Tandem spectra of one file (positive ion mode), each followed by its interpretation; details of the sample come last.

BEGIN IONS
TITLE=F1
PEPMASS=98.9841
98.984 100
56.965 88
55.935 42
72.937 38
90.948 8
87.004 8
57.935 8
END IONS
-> Reads as inorganic or metal-containing ion. Confidence 0.80. Eluted at 113 s.

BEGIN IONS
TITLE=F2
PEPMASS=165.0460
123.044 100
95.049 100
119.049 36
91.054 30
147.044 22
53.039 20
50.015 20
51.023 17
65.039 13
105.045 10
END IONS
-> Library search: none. No confident formula. Small ions: 91.054 C7H7+, 65.039 C5H5+, 53.039 C4H5+, 51.023 C4H3+. Possible markers: 91.054 (benzyl or tropylium). Eluted at 116 s.

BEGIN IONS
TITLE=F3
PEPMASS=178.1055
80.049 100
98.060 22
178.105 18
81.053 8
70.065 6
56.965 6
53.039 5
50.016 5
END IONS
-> Likely cotinine, CN1C(=O)CCC1c1cccnc1 (C10H12N2O, [M+H]+). The selected precursor is its M+1 isotope peak. Confidence 0.80. Eluted at 115 s.

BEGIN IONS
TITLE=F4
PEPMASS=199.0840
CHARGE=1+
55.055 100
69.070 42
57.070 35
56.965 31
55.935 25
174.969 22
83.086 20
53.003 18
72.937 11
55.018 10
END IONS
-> Likely cotinine, CN1C(=O)CCC1c1cccnc1 (C10H12N2O, [M+Na]+). This ion alone may not settle the call. Confidence 0.80. Eluted at 114 s.
Assigned peaks: 83.086 C6H11+ | 69.070 C5H9+ | 57.070 C4H9+ | 55.055 C4H7+ | 55.018 C3H3O+ | 53.003 C3HO+

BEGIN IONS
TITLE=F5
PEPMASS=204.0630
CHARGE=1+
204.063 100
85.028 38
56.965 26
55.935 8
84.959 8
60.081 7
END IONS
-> Ion formula probably C9H11NNaO3+. This ion alone may not settle the call. Eluted at 116 s.

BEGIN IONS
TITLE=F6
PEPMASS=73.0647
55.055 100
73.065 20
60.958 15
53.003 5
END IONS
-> Likely formula C4H8O ([M+H]+, ion C4H9O+). Confidence 0.95. Eluted at 116 s.
Assigned peaks: 73.065 C4H9O+ precursor | 55.055 C4H7+ loss of H2O
Candidates for C4H8O [M+H]+, with the chance of each: Tetrahydrofuran, C1CCOC1 34% | Butanone, CCC(C)=O 8% | 2-methylpropanal, CC(C)C=O 6% | Cyclobutanol, OC1CCC1 3% | other 49%

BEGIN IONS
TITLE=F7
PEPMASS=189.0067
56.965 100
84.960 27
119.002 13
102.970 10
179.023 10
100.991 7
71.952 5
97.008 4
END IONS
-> Reads as calcium adduct ion (CaC5H9O5+). Confidence 0.97. Eluted at 117 s.

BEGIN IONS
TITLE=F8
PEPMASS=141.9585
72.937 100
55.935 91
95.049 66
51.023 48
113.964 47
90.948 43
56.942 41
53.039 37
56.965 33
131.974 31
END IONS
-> Reads as iron adduct ion (FeC3H4NO2+). Confidence 0.97. Eluted at 116 s.

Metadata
Source: Homo sapiens
Mass spectrometer: Q Exactive
Study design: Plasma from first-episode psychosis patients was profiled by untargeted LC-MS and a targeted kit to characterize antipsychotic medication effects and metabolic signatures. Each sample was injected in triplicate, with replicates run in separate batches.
Material: plasma
Clinical group: first episode psychosis
Project: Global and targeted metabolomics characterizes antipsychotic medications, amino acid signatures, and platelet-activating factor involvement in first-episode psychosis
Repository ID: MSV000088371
